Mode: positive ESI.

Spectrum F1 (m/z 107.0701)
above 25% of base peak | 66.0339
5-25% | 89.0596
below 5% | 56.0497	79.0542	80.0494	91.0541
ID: Composition C4H11O3+; not identified further. Some main peaks are unassigned, so the spectrum may be mixed. tR 463 s.

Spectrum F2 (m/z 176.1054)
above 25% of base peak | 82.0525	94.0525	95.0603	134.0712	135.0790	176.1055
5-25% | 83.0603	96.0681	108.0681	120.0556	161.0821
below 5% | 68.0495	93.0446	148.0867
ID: Low-mass fragments fit 161.0821 C8H9N4+, 134.0712 C7H8N3+, 120.0556 C6H6N3+. Formula: undetermined. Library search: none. tR 462 s.

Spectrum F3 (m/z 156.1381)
above 25% of base peak | 58.0653 [C3H8N+ loss of C6H10O]	156.1382 [C9H18NO+ (precursor)]
5-25% | 83.0490 [C5H7O+ loss of C4H11N]
ID: [M+H]+ of C9H17NO, probably Triacetonamine, CC1(C)CC(=O)CC(C)(C)N1. Class: Piperidines. tR 458 s.
Ranked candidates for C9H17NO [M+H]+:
  Triacetonamine, CC1(C)CC(=O)CC(C)(C)N1 0.86
  other 0.14

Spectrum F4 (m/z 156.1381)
above 25% of base peak | 58.0653 [C3H8N+ loss of C6H10O]	156.1382 [C9H18NO+ (precursor)]
5-25% | 83.0490 [C5H7O+ loss of C4H11N]
ID: [M+H]+ of C9H17NO, probably Triacetonamine, CC1(C)CC(=O)CC(C)(C)N1. Class: Piperidines. tR 465 s.
Ranked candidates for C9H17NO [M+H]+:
  Triacetonamine, CC1(C)CC(=O)CC(C)(C)N1 0.86
  other 0.14

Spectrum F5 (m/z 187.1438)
above 25% of base peak | 58.0654 [C3H8N+ loss of C6H11NO2]	187.1440 [C9H19N2O2+ (precursor)]
5-25% | 123.1168	141.1511
below 5% | 81.0698	84.0443	112.0756 [C6H10NO+ loss of C3H9NO]	112.0881	124.1247	140.1432	170.1174
ID: [M+H]+ of C9H18N2O2; best candidate, uncertain: 2,2,6,6-tetramethyl-4-nitropiperidine, CC1(C)CC([N+](=O)[O-])CC(C)(C)N1. tR 475 s.
Ranked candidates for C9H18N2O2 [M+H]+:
  2,2,6,6-tetramethyl-4-nitropiperidine, CC1(C)CC([N+](=O)[O-])CC(C)(C)N1 0.62
  other 0.38

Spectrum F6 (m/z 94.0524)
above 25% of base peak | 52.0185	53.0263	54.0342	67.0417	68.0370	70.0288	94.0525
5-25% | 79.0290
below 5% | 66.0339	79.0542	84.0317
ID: Losses from the precursor: HCN to 67.0417. Low-mass fragments fit 79.0290 C4H3N2+, 54.0342 C3H4N+, 52.0185 C3H2N+. Formula: undetermined. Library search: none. tR 477 s.

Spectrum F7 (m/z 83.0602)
above 25% of base peak | 56.0498 [C3H6N+ loss of HCN]	83.0603 [C4H7N2+ (precursor)]
5-25% | 55.0545
below 5% | 54.0342	56.0134
ID: Likely formula C4H6N2 ([M+H]+, ion C4H7N2+). Class: Azoles. tR 466 s.
Ranked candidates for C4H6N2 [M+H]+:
  Fomepizole, Cc1cn[nH]c1 0.20
  4-methylimidazole, Cc1cnc[nH]1 0.07
  other 0.73

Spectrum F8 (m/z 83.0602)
above 25% of base peak | 56.0497 [C3H6N+ loss of HCN]	83.0603 [C4H7N2+ (precursor)]
5-25% | 55.0545
below 5% | 56.0134
ID: Likely formula C4H6N2 ([M+H]+, ion C4H7N2+). Class: Azoles. tR 459 s.
Ranked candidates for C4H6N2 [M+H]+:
  Fomepizole, Cc1cn[nH]c1 0.20
  4-methylimidazole, Cc1cnc[nH]1 0.07
  other 0.73

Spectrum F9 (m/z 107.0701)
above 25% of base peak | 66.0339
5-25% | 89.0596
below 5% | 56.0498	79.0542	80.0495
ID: Composition C4H11O3+; not identified further. Some main peaks are unassigned, so the spectrum may be mixed. tR 472 s.

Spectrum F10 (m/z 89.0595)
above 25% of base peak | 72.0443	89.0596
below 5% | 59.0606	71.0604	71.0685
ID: Ion formula probably C4H9O2+. tR 461 s.

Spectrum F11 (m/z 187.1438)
above 25% of base peak | 58.0654 [C3H8N+ loss of C6H11NO2]	187.1440 [C9H19N2O2+ (precursor)]
5-25% | 123.1168	141.1512
below 5% | 84.0443	88.0394	112.0756 [C6H10NO+ loss of C3H9NO]	112.0882	124.1247	140.1434	170.1177
ID: [M+H]+ of C9H18N2O2; best candidate, uncertain: 2,2,6,6-tetramethyl-4-nitropiperidine, CC1(C)CC([N+](=O)[O-])CC(C)(C)N1. tR 482 s.
Ranked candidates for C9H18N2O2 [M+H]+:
  2,2,6,6-tetramethyl-4-nitropiperidine, CC1(C)CC([N+](=O)[O-])CC(C)(C)N1 0.62
  other 0.38

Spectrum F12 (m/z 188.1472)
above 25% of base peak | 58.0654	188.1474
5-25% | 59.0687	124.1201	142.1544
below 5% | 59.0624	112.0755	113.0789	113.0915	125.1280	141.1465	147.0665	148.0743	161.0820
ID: [M+H]+ of C9H18N2O2; best candidate, uncertain: 2,2,6,6-tetramethyl-4-nitropiperidine, CC1(C)CC([N+](=O)[O-])CC(C)(C)N1. What was isolated is the M+1 isotope of that ion. tR 466 s.

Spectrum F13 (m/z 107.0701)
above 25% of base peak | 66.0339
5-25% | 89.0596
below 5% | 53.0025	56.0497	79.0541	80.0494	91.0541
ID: Composition C4H11O3+; not identified further. Some main peaks are unassigned, so the spectrum may be mixed. tR 480 s.

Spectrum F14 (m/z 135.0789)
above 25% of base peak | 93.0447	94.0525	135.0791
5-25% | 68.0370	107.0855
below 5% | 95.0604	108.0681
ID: Losses from the precursor: CO to 107.0855. Low-mass fragments fit 107.0855 C8H11+, 93.0447 C5H5N2+. Formula: undetermined. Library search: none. tR 483 s.

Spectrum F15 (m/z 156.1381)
above 25% of base peak | 58.0654 [C3H8N+ loss of C6H10O]	156.1382 [C9H18NO+ (precursor)]
5-25% | 83.0491 [C5H7O+ loss of C4H11N]
ID: [M+H]+ of C9H17NO, probably Triacetonamine, CC1(C)CC(=O)CC(C)(C)N1. tR 471 s.
Ranked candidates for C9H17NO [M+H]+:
  Triacetonamine, CC1(C)CC(=O)CC(C)(C)N1 0.86
  other 0.14

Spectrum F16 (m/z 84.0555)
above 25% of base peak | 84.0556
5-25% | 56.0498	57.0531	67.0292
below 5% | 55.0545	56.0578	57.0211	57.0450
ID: Likely formula C3H5N3 ([M+H]+, ion C3H6N3+). tR 477 s.

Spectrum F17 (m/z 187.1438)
above 25% of base peak | 58.0654 [C3H8N+ loss of C6H11NO2]	187.1440 [C9H19N2O2+ (precursor)]
5-25% | 123.1167	141.1511
below 5% | 81.0699	84.0443	88.0392	112.0756 [C6H10NO+ loss of C3H9NO]	112.0882	124.1248	140.1434	170.1174
ID: [M+H]+ of C9H18N2O2; best candidate, uncertain: 2,2,6,6-tetramethyl-4-nitropiperidine, CC1(C)CC([N+](=O)[O-])CC(C)(C)N1. tR 462 s.
Ranked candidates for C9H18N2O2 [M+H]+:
  2,2,6,6-tetramethyl-4-nitropiperidine, CC1(C)CC([N+](=O)[O-])CC(C)(C)N1 0.62
  other 0.38

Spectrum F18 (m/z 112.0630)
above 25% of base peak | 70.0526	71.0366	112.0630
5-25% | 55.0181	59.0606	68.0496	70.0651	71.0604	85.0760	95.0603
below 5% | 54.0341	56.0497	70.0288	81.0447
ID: Losses from the precursor: C2H2O to 70.0526. Low-mass fragments fit 95.0603 C5H7N2+, 71.0604 C3H7N2+, 70.0651 C4H8N+, 68.0496 C4H6N+, 59.0606 C2H7N2+, 55.0181 C3H3O+. Formula: undetermined. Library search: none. tR 465 s.

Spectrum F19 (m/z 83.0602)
above 25% of base peak | 56.0498 [C3H6N+ loss of HCN]	83.0603 [C4H7N2+ (precursor)]
5-25% | 55.0545
ID: Likely formula C4H6N2 ([M+H]+, ion C4H7N2+). Class: Azoles. tR 480 s.
Ranked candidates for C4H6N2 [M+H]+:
  Fomepizole, Cc1cn[nH]c1 0.20
  4-methylimidazole, Cc1cnc[nH]1 0.07
  other 0.73

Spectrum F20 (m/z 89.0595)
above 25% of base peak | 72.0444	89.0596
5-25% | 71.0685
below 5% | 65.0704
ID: Ion formula probably C4H9O2+. This ion alone may not settle the call. tR 470 s.

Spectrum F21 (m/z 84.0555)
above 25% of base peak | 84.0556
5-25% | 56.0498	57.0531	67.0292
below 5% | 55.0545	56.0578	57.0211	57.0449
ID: Likely formula C3H5N3 ([M+H]+, ion C3H6N3+). tR 459 s.

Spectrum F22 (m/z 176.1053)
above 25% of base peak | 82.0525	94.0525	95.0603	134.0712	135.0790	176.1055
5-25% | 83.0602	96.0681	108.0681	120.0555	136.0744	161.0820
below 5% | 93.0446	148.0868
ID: Low-mass fragments fit 161.0820 C8H9N4+, 134.0712 C7H8N3+, 120.0555 C6H6N3+. Formula: undetermined. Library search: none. tR 469 s.

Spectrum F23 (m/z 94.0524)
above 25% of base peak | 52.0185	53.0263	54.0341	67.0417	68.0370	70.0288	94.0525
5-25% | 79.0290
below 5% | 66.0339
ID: Losses from the precursor: HCN to 67.0417. Low-mass fragments fit 79.0290 C4H3N2+, 54.0341 C3H4N+, 52.0185 C3H2N+. Formula: undetermined. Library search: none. tR 469 s.

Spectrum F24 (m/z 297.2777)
above 25% of base peak | 57.0701 [C4H9+]	69.0699 [C5H9+]	71.0855 [C5H11+]	81.0698 [C6H9+]	83.0854 [C6H11+]	93.0698 [C7H9+]	95.0855 [C7H11+]	97.1011 [C7H13+]	107.0855 [C8H11+ loss of C11H26O2]	109.1011 [C8H13+ loss of C11H24O2]	111.1168 [C8H15+ loss of C11H22O2]	121.1011 [C9H13+ loss of C10H24O2]	135.1167 [C10H15+ loss of C9H22O2]	149.1324 [C11H17+ loss of C8H20O2]
ID: Tentatively the lipid FA 18:1 methyl ester (C19H36O2, [M+H]+). tR 463 s.

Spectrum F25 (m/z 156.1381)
above 25% of base peak | 58.0654 [C3H8N+ loss of C6H10O]	156.1382 [C9H18NO+ (precursor)]
5-25% | 83.0491 [C5H7O+ loss of C4H11N]
ID: [M+H]+ of C9H17NO, probably Triacetonamine, CC1(C)CC(=O)CC(C)(C)N1. Class: Piperidines. tR 478 s.
Ranked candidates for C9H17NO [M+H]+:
  Triacetonamine, CC1(C)CC(=O)CC(C)(C)N1 0.86
  other 0.14

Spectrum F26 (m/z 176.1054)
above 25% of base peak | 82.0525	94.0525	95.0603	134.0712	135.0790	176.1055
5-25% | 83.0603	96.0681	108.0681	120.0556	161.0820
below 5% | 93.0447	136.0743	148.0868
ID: Low-mass fragments fit 161.0820 C8H9N4+, 134.0712 C7H8N3+, 120.0556 C6H6N3+. Formula: undetermined. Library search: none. tR 476 s.

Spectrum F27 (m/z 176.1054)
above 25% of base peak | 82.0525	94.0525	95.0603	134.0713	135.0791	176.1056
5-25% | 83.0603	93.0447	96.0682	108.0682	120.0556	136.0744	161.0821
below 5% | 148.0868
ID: Low-mass fragments fit 161.0821 C8H9N4+, 134.0713 C7H8N3+, 120.0556 C6H6N3+. Formula: undetermined. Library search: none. tR 483 s.

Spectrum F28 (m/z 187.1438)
above 25% of base peak | 58.0654 [C3H8N+ loss of C6H11NO2]	187.1440 [C9H19N2O2+ (precursor)]
5-25% | 123.1167	141.1511
below 5% | 84.0443	88.0394	112.0756 [C6H10NO+ loss of C3H9NO]	112.0881	124.1247	140.1432	170.1175
ID: [M+H]+ of C9H18N2O2; best candidate, uncertain: 2,2,6,6-tetramethyl-4-nitropiperidine, CC1(C)CC([N+](=O)[O-])CC(C)(C)N1. tR 468 s.
Ranked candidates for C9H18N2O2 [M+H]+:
  2,2,6,6-tetramethyl-4-nitropiperidine, CC1(C)CC([N+](=O)[O-])CC(C)(C)N1 0.62
  other 0.38

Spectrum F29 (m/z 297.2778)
above 25% of base peak | 55.0545 [C4H7+]	57.0701 [C4H9+]	69.0699 [C5H9+]	71.0855 [C5H11+]	81.0698 [C6H9+]	83.0854 [C6H11+]	93.0698 [C7H9+]	95.0855 [C7H11+]	97.1011 [C7H13+]	107.0855 [C8H11+ loss of C11H26O2]	121.1011 [C9H13+ loss of C10H24O2]	133.0648	135.1167 [C10H15+ loss of C9H22O2]	149.1324 [C11H17+ loss of C8H20O2]
ID: Tentatively the lipid FA 18:1 methyl ester (C19H36O2, [M+H]+). tR 475 s.

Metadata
Organism or sample type: Mus musculus
Acquired on: Thermo Exactive Plus Orbitrap
Run details: method: HILIC, positive mode; treatment: cystine starvation plus LPS; material: bone marrow-derived macrophages; genotype: wild type; time: 9 h; chromatography: HILIC; XBridge BEH Amide (150 x 2.1mm, 2.5um)
Dataset: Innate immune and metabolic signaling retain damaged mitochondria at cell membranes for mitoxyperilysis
